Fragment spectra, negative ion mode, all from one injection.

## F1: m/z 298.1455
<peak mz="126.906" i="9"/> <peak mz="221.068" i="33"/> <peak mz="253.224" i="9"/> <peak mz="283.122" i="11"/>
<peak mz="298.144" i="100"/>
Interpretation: Ion formula probably C18H20NO3-. RT = 8.2 min

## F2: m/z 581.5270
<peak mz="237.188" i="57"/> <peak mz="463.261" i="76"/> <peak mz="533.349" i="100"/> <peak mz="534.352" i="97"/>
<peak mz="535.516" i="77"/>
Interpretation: Ion formula probably C35H69N2O4-. This scan alone may not settle the call. Much of the strong signal is not assigned to this ion. RT = 11.2 min

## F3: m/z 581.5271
<peak mz="535.522" i="100"/>(C34H67N2O2- (loss of CH2O2)) <peak mz="536.521" i="44"/>
Interpretation: Ion formula probably C35H69N2O4-. This scan alone may not settle the call. Estimated probability 0.72. RT = 11.3 min

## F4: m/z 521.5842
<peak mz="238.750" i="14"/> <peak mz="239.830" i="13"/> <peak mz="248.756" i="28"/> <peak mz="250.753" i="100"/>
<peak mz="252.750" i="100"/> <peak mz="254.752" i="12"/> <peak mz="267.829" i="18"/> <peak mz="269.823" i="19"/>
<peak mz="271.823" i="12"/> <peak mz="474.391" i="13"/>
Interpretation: Reads as inorganic or metal-containing ion. Estimated probability 0.80. RT = 8.5 min

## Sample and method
Organism: Asparagopsis taxiformis
Mass spectrometer: Bruker timsTOF
Sample metadata: time: Summer; sampling year: 2021; material: gametophyte thalli; site: Bat galim
Dataset: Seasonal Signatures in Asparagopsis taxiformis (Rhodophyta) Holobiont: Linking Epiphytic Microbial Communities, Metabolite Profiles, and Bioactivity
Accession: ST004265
